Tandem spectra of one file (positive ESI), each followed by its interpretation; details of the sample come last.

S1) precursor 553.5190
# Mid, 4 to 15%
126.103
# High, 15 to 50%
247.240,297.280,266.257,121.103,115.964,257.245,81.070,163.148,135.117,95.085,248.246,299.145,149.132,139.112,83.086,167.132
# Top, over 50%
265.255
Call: Best ion formula, uncertain: C35H69O4+. Eluted at 7.4 min.

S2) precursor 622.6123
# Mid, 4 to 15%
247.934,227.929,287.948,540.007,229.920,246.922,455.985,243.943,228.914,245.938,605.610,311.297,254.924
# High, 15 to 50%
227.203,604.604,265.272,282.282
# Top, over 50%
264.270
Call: Best ion formula, uncertain: C40H80NO3+. This scan alone may not settle the call. Eluted at 9.5 min.

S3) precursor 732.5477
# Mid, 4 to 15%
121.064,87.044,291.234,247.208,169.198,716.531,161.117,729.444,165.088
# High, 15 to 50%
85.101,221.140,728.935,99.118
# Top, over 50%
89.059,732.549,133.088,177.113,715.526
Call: By mass alone: 89.059 C4H9O2+, 87.044 C4H7O2+. Commonly read as 89.059 (polyethylene glycol unit), though other structures fit. No formula scored well. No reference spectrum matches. Eluted at 5.6 min.

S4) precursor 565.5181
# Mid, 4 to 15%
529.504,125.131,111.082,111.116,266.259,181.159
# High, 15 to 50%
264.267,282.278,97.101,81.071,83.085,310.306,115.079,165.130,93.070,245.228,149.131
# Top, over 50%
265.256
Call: Ion formula C36H69O4+; adduct and structure open. This scan alone may not settle the call. Eluted at 9.0 min.

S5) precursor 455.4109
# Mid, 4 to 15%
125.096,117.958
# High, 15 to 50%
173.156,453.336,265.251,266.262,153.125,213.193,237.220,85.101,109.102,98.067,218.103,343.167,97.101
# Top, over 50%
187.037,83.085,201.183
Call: Best ion formula, uncertain: C28H55O4+. Some main peaks are unassigned, so the spectrum may be mixed. Eluted at 9.0 min.

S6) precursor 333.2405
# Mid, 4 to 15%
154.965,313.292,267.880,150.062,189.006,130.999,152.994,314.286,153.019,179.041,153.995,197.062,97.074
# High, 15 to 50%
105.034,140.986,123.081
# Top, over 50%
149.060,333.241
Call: Best ion formula, uncertain: C19H34NaO3+. Another ion of the same compound would help confirm this. Eluted at 6.8 min.

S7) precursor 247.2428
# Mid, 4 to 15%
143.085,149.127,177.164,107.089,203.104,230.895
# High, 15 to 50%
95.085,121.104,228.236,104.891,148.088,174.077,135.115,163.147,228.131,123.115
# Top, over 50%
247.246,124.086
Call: By mass alone: 95.085 C7H11+. No formula scored well. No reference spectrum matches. Eluted at 8.4 min.

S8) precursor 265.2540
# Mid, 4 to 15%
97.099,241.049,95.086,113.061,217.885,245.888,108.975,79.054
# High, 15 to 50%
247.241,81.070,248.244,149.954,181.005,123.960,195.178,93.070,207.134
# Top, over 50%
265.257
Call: By mass alone: 95.086 C7H11+, 93.070 C7H9+, 81.070 C6H9+. No formula scored well. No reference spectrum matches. Eluted at 8.2 min.

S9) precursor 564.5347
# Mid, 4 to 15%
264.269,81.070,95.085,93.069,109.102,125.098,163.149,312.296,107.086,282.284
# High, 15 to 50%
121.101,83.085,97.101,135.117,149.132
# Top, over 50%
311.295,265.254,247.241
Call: Tentatively the lipid Cer 36:2;O2 (C36H69NO3, [M+H]+). This scan alone may not settle the call. Eluted at 9.9 min.

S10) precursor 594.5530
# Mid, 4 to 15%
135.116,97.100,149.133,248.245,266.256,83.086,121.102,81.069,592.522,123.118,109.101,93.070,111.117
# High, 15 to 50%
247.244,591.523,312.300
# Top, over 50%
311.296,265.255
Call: Best ion formula, uncertain: C38H73O4+. What was isolated is the M+1 isotope of that ion. Eluted at 10.0 min.

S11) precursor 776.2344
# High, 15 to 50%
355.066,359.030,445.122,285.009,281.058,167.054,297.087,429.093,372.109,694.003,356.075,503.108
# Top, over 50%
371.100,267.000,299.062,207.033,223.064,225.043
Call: Reads as siloxane background ion. This scan alone may not settle the call. Eluted at 9.0 min.

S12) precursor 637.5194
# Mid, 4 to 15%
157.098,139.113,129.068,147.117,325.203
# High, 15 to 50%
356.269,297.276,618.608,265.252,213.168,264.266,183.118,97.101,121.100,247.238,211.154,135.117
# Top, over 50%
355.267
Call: Best ion formula, uncertain: C42H69O4+. This scan alone may not settle the call. Some main peaks are unassigned, so the spectrum may be mixed. Eluted at 8.9 min.

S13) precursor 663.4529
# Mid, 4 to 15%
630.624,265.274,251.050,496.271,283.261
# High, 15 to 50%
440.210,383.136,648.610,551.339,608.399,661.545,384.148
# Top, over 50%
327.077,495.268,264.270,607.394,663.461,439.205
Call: No formula scored well. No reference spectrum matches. Eluted at 9.0 min.

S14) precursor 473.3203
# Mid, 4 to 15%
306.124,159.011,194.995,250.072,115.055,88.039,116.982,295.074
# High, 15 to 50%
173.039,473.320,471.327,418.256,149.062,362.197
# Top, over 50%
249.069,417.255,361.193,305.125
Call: Likely formula C29H45O3P ([M+H]+, ion C29H46O3P+). Class: Benzene and substituted derivatives. This scan alone may not settle the call. Eluted at 8.2 min.
Ranked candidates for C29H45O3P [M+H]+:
- CC(C)(C)c1ccc(OP(C)(=O)Oc2ccc(C(C)(C)C)cc2C(C)(C)C)c(C(C)(C)C)c1, p=0.20
- bis(2,4-ditert-butylphenyl) methyl phosphite, COP(Oc1ccc(C(C)(C)C)cc1C(C)(C)C)Oc1ccc(C(C)(C)C)cc1C(C)(C)C, p=0.11
- Cc1cc(C(C)(C)C)c(OP(O)Oc2ccc(C(C)(C)C)cc2C(C)(C)C)c(C(C)(C)C)c1, p=0.09
- not listed, p=0.60

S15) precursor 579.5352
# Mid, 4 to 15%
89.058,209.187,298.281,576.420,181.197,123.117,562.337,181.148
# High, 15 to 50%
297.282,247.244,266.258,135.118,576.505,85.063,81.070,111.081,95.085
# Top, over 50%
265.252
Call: Best ion formula, uncertain: C37H71O4+. Eluted at 6.8 min.

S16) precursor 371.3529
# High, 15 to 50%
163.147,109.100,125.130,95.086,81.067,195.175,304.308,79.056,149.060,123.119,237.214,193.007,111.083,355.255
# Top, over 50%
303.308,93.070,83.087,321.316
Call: Ion formula C23H47O3+; adduct and structure open. This scan alone may not settle the call. Some main peaks are unassigned, so the spectrum may be mixed. Eluted at 8.2 min.

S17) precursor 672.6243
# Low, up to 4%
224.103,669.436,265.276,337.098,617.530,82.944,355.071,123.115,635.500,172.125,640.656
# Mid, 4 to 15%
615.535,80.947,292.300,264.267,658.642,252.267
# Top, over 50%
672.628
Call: No formula scored well. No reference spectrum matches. Eluted at 10.0 min.

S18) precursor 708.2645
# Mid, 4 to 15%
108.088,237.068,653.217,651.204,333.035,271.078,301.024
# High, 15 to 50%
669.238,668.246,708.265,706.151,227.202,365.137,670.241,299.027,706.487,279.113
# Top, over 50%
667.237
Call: No formula scored well. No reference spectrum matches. Eluted at 9.3 min.

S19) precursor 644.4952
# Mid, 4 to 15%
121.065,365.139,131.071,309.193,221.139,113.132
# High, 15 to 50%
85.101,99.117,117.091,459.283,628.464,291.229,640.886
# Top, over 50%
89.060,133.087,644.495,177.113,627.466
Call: Mass differences fit NH3 to 627.466. Likely formula C32H66O11 ([M+NH4]+, ion C32H70NO11+). This scan alone may not settle the call. Eluted at 5.6 min.
Ranked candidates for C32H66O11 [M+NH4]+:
- CCCCCCCCCCCCOCCOCCOCCOCCOCCOCCOCCOCCOCCOCCO, p=0.37
- not listed, p=0.63

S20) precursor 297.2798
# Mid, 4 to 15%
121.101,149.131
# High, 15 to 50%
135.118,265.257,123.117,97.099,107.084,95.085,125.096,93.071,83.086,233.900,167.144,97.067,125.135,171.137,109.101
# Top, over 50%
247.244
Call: Ion formula C19H37O2+; adduct and structure open. Possibly formed in the source. Eluted at 8.5 min.

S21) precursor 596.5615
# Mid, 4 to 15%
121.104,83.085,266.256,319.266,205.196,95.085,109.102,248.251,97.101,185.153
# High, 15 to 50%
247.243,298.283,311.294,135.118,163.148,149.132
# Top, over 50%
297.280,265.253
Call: Likely formula C37H70O4 ([M+NH4]+, ion C37H74NO4+). Eluted at 7.9 min.

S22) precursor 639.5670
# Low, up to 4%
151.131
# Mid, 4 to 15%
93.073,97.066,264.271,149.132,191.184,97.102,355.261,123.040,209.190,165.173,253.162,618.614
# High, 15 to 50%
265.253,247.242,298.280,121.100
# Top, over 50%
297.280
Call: By mass alone: 149.132 C11H17+. Formula candidates: C38H75N2O5+ 0.11. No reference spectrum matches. Eluted at 8.2 min.

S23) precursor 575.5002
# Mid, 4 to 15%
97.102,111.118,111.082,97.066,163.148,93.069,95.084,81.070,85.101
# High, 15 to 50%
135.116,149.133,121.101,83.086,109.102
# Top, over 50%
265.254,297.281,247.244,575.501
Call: Tentatively methyl 13-hexadecanoyloxyoctadecanoate, CCCCCCCCCCCCCCCC(=O)OC(CCCCC)CCCCCCCCCCCC(=O)OC or a related isomer (C35H68O4, [M+Na]+). Class: Fatty Acyls. Another ion of the same compound would help confirm this. Eluted at 8.0 min.

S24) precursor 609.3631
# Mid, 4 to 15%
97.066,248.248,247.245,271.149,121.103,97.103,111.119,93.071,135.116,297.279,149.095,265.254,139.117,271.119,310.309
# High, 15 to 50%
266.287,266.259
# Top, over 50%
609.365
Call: By mass alone: 135.116 C10H15+, 93.071 C7H9+. No formula scored well. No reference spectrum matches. Eluted at 9.1 min.

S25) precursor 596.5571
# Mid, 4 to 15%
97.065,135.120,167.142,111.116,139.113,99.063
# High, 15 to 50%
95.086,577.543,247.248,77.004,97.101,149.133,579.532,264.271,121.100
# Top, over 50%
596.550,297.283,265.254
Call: By mass alone: 149.133 C11H17+, 97.101 C7H13+, 95.086 C7H11+. No formula scored well. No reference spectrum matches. Eluted at 7.4 min.

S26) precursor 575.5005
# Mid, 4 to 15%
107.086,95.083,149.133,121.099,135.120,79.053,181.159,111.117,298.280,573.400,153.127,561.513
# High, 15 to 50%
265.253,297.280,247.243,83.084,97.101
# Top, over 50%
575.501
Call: By mass alone: 111.117 C8H15+, 107.086 C8H11+, 97.101 C7H13+. Formula candidates: C32H67N2O6+ 0.21. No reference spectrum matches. Eluted at 7.3 min.

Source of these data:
Source: Homo sapiens
Instrument: maXis
Treatment: antibiotic use: <1 month
Extract: 90% ethanol
Material: stool
Cesarean delivery: No
Clinical group: rotavirus vaccine responder
Project: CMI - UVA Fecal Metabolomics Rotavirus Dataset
